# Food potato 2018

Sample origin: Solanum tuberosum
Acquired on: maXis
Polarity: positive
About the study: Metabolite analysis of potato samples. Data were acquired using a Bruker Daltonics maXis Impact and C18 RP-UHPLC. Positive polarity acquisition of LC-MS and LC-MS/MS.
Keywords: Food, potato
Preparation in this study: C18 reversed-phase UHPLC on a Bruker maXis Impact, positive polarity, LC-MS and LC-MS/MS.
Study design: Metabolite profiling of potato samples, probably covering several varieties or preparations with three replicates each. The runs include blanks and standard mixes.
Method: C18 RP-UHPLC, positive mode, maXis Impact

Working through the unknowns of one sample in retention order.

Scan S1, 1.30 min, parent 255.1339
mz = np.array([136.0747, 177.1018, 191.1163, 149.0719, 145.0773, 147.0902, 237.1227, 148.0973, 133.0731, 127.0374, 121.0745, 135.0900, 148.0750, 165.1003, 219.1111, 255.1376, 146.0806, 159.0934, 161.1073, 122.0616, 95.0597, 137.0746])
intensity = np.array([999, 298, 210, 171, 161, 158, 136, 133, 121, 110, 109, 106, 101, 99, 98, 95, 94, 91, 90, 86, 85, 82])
assignment = ["C8H10NO+", "C10H13N2O+ (C2H6O3 lost)", "C11H15N2O+ (CH2O2 + H2O lost)", "", "", "C9H11N2+", "C12H17N2O3+ (H2O lost)", "C6H14NO3+", "", "", "", "", "C9H10NO+", "", "C12H15N2O2+ (2 H2O lost)", "", "C6H12NO3+", "", "C10H13N2+ (C2H6O4 lost)", "", "C5H7N2+", ""]
Annotation: Ion formula probably C12H19N2O4+. Confidence 0.65.

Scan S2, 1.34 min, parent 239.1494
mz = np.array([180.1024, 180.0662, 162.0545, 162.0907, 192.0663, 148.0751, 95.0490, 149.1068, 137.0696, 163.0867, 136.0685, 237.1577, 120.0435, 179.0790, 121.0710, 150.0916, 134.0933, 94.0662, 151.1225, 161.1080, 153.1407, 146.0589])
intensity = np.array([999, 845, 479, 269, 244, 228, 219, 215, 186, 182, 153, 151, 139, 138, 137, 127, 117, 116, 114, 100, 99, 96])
assignment = ["C10H14NO2+ (CH5N3 lost)", "", "", "C10H12NO+ (CH7N3O lost)", "", "C9H10NO+ (C2H9N3O lost)", "C6H7O+", "C9H13N2+ (C2H6N2O2 lost)", "C7H9N2O+", "C9H11N2O+ (C2H8N2O lost)", "", "", "C7H6NO+", "", "", "C9H12NO+ (C2H7N3O lost)", "C4H12N3O2+", "", "C9H15N2+ (C2H4N2O2 lost)", "C10H13N2+ (CH6N2O2 lost)", "", "C9H8NO+ (C2H11N3O lost)"]
Annotation: Ion formula probably C11H19N4O2+. The call may need more than this one scan. Confidence 0.51.

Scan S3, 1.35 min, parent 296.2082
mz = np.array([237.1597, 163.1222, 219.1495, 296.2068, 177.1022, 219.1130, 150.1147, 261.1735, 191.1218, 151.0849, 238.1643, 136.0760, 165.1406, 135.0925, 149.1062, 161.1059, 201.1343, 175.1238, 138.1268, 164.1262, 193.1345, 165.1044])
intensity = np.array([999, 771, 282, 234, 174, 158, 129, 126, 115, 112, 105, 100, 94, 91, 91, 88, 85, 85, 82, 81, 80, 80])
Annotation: Ranked ion formulas (unconfirmed): C14H26N5O2+ (score 0.87, explains 82%). The first would be C14H25N5O2 as [M+H]+. Assuming C14H26N5O2+: fragment formulas: 237.1597 C13H21N2O2+, 219.1495 C13H19N2O+, 201.1343 C8H17N4O2+, 193.1345 C11H17N2O+, 177.1022 C10H13N2O+, 175.1238 C11H15N2+, 163.1222 C10H15N2+, 161.1059 C10H13N2+, 149.1062 C9H13N2+, 138.1268 C9H16N+, 136.0760 C8H10NO+, 135.0925 C8H11N2+. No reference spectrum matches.

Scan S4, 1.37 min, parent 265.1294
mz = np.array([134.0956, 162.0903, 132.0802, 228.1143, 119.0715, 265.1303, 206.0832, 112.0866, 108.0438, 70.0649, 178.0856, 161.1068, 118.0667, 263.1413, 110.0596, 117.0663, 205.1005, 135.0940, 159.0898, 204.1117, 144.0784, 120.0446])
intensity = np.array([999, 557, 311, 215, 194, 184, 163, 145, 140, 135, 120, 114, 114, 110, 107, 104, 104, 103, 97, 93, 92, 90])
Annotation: Precursor loses C6H10O4 to 119.0715. Low-mass fragments fit 161.1068 C10H13N2+, 134.0956 C9H12N+, 132.0802 C9H10N+, 70.0649 C4H8N+. Ranked ion formulas (unconfirmed): C12H17N4O3+ (score 0.48, explains 68%). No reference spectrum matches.

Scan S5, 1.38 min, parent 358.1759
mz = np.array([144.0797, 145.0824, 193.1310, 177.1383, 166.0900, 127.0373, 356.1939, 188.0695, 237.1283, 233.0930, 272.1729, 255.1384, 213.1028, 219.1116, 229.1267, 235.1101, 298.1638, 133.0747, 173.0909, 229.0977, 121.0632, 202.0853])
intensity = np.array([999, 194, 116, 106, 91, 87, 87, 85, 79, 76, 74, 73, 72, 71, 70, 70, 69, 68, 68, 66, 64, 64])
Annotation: Ranked ion formulas (unconfirmed): C19H24N3O4+ (score 0.41, explains 76%). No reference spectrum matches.

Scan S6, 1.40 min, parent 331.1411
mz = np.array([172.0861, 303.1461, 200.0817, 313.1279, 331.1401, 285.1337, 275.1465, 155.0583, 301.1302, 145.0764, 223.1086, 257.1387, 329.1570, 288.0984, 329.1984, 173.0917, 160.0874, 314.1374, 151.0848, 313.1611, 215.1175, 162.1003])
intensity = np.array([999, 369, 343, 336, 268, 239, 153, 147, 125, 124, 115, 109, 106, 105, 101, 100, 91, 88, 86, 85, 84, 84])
assignment = ["C10H10N3+", "C15H19N4O3+ (CO lost)", "C11H10N3O+", "C16H17N4O3+ (H2O lost)", "C16H19N4O4+ (precursor)", "C15H17N4O2+ (CH2O2 lost)", "", "C7H9NO3+•", "C15H17N4O3+ (CH2O lost)", "C9H9N2+", "C11H15N2O3+", "C14H17N4O+ (C2H2O3 lost)", "", "C14H14N3O4+ (C2H5N lost)", "", "", "C9H10N3+", "", "", "", "C13H15N2O+", ""]
Annotation: Ion C16H19N4O4+, likely [M+H]+ of C16H18N4O4; structure open. A better scan would help confirm this. Confidence 0.72.

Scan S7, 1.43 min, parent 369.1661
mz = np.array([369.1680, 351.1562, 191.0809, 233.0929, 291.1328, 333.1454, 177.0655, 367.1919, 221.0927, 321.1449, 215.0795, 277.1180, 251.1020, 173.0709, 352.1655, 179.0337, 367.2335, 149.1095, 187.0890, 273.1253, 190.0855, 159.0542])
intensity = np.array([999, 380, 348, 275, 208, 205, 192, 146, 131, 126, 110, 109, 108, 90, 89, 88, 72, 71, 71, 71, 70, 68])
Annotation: Precursor loses H2O to 351.1562, 2 H2O to 333.1454. Ranked ion formulas (unconfirmed): C16H26N4O4P+ (score 0.09, explains 91%). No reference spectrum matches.

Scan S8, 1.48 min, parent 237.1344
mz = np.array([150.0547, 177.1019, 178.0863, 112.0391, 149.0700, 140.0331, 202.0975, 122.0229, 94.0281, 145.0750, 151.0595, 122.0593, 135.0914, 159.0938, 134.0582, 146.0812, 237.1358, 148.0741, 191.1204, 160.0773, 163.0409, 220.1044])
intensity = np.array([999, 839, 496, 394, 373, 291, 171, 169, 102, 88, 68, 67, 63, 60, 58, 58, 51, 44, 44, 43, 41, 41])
assignment = ["C8H8NO2+ (C3H9N3 lost)", "C10H13N2O+ (CH4N2O lost)", "C10H12NO2+ (CH5N3 lost)", "C5H6NO2+", "C8H9N2O+ (C3H8N2O lost)", "C4H4N4O2+•", "C11H12N3O+ (H2O + NH3 lost)", "C6H4NO2+", "C5H4NO+", "C9H9N2+ (C2H8N2O2 lost)", "", "C7H8NO+", "C8H11N2+", "", "", "", "C11H17N4O2+ (precursor)", "", "", "", "", ""]
Annotation: Ion formula probably C11H17N4O2+. The call may need more than this one scan. Confidence 0.76.

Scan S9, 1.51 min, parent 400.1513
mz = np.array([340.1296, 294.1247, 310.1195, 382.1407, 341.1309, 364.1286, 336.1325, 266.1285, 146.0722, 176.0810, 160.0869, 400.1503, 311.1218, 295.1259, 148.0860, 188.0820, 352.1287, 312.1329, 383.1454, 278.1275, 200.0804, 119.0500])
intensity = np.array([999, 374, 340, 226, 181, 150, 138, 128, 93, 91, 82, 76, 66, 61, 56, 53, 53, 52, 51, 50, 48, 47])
assignment = ["C18H18N3O4+ (C2H4O2 lost)", "", "", "C20H20N3O5+ (H2O lost)", "", "C20H18N3O4+ (2 H2O lost)", "C19H18N3O3+ (CH2O2 + H2O lost)", "C16H16N3O+", "", "C9H10N3O+", "C9H10N3+", "C20H22N3O6+ (precursor)", "", "", "C8H10N3+", "C10H10N3O+", "C19H18N3O4+ (CH4O2 lost)", "C17H18N3O3+ (C3H4O3 lost)", "", "C17H16N3O+", "C11H10N3O+", "C8H7O+"]
Annotation: Ion C20H22N3O6+, likely [M+H]+ of C20H21N3O6; structure open. Confidence 0.87.

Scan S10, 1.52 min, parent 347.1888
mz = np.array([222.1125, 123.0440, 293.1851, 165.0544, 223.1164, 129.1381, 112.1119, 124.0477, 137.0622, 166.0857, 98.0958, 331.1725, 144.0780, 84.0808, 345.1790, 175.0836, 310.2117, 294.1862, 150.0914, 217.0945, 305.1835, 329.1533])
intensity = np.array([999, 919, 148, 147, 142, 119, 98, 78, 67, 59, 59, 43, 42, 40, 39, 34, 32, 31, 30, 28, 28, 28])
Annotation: Low-mass fragments fit 129.1381 C7H17N2+, 112.1119 C7H14N+, 98.0958 C6H12N+. No formula scored well. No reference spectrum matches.

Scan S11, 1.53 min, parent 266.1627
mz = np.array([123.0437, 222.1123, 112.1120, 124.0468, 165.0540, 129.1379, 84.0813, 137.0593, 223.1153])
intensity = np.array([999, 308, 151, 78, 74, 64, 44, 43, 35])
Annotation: Low-mass fragments fit 129.1379 C7H17N2+, 112.1120 C7H14N+. Ranked ion formulas (unconfirmed): C12H20N5O2+ (score 0.10, explains 82%). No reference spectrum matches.

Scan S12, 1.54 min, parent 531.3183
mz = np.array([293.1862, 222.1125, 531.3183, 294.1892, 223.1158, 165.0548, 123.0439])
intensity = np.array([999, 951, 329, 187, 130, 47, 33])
assignment = ["C16H25N2O3+ (*CCCCNCCCNC(=O)CCc1ccc(O)c(O)c1)", "C12H16NO3+ (*CCCNC(=O)CCc1ccc(O)c(O)c1)", "C28H43N4O6+ (precursor)", "", "", "C9H9O3+ (*C(=O)CCc1ccc(O)c(O)c1)", ""]
Annotation: Likely Kukoamine A, O=C(CCc1ccc(O)c(O)c1)NCCCNCCCCNCCCNC(=O)CCc1ccc(O)c(O)c1 (C28H42N4O6, [M+H]+). Confidence 0.80.
Structure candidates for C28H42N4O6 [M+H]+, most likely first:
  Kukoamine A, O=C(CCc1ccc(O)c(O)c1)NCCCNCCCCNCCCNC(=O)CCc1ccc(O)c(O)c1, p=0.80
  Kukoamine B, NCCCN(CCCCNCCCNC(=O)CCc1ccc(O)c(O)c1)C(=O)CCc1ccc(O)c(O)c1, p=0.14
  something else, p=0.06

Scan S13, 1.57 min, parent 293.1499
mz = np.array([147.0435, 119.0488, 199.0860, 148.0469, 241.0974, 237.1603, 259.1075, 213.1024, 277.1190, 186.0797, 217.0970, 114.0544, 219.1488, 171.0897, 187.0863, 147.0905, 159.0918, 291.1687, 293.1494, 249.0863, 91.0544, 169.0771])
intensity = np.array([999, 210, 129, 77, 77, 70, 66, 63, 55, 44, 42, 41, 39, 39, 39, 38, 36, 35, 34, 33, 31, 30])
assignment = ["C9H7O2+", "C8H7O+", "C12H11N2O+ (C3H10O3 lost)", "", "C14H13N2O2+ (CH8O2 lost)", "C13H21N2O2+ (C2O2 lost)", "C14H15N2O3+ (CH6O lost)", "C13H13N2O+ (C2H8O3 lost)", "C14H17N2O4+ (CH4 lost)", "", "C12H13N2O2+ (C3H8O2 lost)", "C5H8NO2+", "", "", "", "", "", "", "C15H21N2O4+ (precursor)", "", "", ""]
Annotation: Ion C15H21N2O4+, likely [M+H]+ of C15H20N2O4; structure open. Confidence 0.90.
Structure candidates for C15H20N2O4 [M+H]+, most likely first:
  NC(CCCCNC(=O)C=Cc1ccc(O)cc1)C(=O)O (in silico), p=0.14
  something else, p=0.86

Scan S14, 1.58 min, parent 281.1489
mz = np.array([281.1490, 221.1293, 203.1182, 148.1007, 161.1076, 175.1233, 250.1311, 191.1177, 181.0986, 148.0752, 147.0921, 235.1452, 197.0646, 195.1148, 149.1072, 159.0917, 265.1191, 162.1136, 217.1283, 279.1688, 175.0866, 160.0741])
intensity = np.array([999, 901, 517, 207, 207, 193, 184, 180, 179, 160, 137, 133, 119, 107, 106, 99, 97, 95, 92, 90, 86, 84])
assignment = ["C14H21N2O4+ (precursor)", "C12H17N2O2+ (C2H4O2 lost)", "C12H15N2O+ (C2H6O3 lost)", "", "C10H13N2+", "C11H15N2+", "C13H18N2O3+•", "C11H15N2O+ (C3H6O3 lost)", "", "C9H10NO+", "C9H11N2+", "C13H19N2O2+ (CH2O2 lost)", "", "", "C9H13N2+", "C10H11N2+", "C13H17N2O4+ (CH4 lost)", "", "", "", "C10H11N2O+", ""]
Annotation: Ion formula probably C14H21N2O4+. Confidence 0.59.

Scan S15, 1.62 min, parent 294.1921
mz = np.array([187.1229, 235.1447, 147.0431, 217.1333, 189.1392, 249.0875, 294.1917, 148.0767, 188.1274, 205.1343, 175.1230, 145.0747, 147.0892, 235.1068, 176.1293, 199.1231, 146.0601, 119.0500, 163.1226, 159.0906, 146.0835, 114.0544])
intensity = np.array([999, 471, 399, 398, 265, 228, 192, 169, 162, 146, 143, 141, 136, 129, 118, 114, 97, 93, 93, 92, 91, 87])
assignment = ["C12H15N2+", "C13H19N2O2+ (CH5N3 lost)", "C9H7O2+", "C13H17N2O+ (CH7N3O lost)", "C12H17N2+", "", "C14H24N5O2+ (precursor)", "", "", "C12H17N2O+ (C2H7N3O lost)", "C11H15N2+", "C9H9N2+", "", "", "C11H16N2+•", "C13H15N2+ (CH9N3O2 lost)", "C9H8NO+", "C8H7O+", "C10H15N2+", "C10H11N2+", "", "C5H8NO2+"]
Annotation: Ion C14H24N5O2+, likely [M+H]+ of C14H23N5O2; structure open. A better scan would help confirm this. Confidence 0.73.
